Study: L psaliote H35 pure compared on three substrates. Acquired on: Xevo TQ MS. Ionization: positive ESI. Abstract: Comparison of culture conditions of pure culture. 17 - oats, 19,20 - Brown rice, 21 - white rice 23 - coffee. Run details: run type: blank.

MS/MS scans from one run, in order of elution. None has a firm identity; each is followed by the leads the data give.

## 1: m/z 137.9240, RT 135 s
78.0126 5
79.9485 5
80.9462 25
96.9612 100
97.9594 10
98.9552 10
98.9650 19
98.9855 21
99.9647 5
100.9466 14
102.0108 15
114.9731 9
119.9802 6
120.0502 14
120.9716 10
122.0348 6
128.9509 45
Likely inorganic or metal-containing ion. Estimated probability 0.80.

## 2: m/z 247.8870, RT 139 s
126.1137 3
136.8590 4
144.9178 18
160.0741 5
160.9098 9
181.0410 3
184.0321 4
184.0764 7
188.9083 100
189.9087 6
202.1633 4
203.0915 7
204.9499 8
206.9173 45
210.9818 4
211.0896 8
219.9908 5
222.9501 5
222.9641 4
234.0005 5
Likely inorganic or metal-containing ion. Estimated probability 0.80.

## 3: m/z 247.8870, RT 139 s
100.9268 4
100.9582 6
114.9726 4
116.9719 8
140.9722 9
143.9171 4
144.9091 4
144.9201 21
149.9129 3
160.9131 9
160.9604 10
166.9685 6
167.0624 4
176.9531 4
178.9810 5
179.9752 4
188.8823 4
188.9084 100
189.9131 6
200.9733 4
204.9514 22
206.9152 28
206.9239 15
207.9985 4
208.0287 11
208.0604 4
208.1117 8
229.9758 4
Likely inorganic or metal-containing ion. Estimated probability 0.65.

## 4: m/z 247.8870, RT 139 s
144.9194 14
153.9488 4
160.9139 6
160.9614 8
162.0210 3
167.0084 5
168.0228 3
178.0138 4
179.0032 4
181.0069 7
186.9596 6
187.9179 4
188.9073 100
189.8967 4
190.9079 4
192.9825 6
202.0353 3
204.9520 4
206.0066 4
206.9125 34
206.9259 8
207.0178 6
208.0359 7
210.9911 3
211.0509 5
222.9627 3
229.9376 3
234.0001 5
Likely inorganic or metal-containing ion. Estimated probability 0.80.

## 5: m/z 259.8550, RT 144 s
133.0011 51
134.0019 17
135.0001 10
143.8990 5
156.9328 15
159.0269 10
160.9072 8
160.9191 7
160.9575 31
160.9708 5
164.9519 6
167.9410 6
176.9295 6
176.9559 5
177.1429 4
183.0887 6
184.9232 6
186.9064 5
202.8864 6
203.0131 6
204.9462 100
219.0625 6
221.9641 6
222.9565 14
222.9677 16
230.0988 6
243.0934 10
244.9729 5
Likely inorganic or metal-containing ion. Estimated probability 0.65.

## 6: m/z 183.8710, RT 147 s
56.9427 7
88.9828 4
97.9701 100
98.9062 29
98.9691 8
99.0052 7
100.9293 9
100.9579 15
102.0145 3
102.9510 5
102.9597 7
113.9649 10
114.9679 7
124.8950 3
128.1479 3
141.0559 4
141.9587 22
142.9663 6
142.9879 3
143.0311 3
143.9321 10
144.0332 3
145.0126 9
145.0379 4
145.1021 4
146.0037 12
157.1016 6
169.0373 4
Likely inorganic or metal-containing ion. Estimated probability 0.65.

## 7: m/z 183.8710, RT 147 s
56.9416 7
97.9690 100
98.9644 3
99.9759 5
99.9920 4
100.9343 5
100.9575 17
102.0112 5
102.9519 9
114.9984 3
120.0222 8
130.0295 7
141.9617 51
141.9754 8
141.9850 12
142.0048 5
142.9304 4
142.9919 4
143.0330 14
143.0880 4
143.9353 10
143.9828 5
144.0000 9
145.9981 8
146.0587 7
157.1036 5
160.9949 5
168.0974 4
Likely inorganic or metal-containing ion. This scan alone may not settle the call. Estimated probability 0.78.

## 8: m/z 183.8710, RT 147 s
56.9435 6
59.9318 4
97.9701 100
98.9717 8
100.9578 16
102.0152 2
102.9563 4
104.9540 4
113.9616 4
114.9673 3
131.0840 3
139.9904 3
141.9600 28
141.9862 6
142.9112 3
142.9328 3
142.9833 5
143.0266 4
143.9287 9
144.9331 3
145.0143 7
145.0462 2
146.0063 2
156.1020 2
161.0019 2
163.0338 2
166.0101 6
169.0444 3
Likely inorganic or metal-containing ion. Estimated probability 0.80.

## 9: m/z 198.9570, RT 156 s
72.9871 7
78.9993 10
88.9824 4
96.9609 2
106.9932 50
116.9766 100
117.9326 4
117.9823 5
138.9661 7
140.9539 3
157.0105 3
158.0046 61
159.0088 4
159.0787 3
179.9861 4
Probably not a sample metabolite as such: calcium adduct ion, CaC6H2NO3Na+. Estimated probability 0.64.

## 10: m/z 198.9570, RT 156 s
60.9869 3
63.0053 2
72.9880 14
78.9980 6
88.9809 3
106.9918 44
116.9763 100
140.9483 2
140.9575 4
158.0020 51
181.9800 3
Probably not a sample metabolite as such: calcium adduct ion, CaC6H2NO3Na+. Estimated probability 0.64.

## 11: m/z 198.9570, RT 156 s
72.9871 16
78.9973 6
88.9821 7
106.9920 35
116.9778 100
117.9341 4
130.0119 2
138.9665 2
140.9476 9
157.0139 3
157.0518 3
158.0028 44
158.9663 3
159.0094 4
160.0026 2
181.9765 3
Probably not a sample metabolite as such: calcium adduct ion, CaC6H2NO3Na+. Estimated probability 0.64.

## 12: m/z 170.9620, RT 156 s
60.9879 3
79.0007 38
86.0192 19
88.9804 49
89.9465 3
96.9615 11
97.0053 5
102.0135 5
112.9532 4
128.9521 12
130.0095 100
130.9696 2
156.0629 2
Precursor loses C2H2O to 128.9521, C2H2O3 to 96.9615.

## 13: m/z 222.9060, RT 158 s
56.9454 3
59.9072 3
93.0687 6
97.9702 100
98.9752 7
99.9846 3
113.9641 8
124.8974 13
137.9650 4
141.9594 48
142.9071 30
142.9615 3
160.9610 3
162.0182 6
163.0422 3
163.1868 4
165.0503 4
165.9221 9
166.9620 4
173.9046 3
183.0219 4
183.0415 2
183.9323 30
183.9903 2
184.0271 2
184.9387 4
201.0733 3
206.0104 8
Likely inorganic or metal-containing ion. Estimated probability 0.80.

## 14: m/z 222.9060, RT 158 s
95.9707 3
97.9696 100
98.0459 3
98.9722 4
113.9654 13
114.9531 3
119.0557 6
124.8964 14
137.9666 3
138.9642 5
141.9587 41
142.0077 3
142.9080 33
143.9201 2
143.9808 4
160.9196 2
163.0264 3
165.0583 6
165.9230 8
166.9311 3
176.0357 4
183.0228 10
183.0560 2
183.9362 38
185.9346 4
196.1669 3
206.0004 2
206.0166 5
Likely inorganic or metal-containing ion. Estimated probability 0.80.

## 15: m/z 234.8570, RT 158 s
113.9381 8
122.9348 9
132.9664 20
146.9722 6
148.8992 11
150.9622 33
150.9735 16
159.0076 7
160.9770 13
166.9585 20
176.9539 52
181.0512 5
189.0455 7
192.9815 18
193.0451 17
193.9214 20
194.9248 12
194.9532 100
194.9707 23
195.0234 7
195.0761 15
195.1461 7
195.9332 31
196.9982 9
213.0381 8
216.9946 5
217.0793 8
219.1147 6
Likely inorganic or metal-containing ion. Estimated probability 0.65.

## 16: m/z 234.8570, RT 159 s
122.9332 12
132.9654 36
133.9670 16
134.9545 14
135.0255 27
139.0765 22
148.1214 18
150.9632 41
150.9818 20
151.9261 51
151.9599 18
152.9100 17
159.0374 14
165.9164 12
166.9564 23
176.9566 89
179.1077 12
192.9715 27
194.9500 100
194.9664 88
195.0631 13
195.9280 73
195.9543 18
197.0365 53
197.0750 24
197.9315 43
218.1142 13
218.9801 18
Likely inorganic or metal-containing ion. Estimated probability 0.65.

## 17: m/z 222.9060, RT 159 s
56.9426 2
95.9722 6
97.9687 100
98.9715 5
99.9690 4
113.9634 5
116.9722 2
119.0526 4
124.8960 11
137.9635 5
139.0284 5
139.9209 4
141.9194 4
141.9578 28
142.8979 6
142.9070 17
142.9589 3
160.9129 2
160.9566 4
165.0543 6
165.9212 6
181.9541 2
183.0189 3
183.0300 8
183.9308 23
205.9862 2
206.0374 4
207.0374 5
Likely inorganic or metal-containing ion. Estimated probability 0.80.

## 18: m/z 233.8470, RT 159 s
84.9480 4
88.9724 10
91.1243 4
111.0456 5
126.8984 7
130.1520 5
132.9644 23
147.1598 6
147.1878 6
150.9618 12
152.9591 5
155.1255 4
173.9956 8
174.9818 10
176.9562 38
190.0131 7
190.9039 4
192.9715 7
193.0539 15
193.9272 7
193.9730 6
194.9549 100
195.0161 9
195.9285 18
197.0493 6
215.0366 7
Likely inorganic or metal-containing ion. Estimated probability 0.65.

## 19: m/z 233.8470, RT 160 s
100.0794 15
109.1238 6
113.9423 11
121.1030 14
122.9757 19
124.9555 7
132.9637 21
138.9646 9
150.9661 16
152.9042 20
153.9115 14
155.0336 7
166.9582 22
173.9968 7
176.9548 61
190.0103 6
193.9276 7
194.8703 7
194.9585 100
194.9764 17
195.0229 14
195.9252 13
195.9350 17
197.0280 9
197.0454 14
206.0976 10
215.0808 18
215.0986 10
Likely inorganic or metal-containing ion. Estimated probability 0.65.
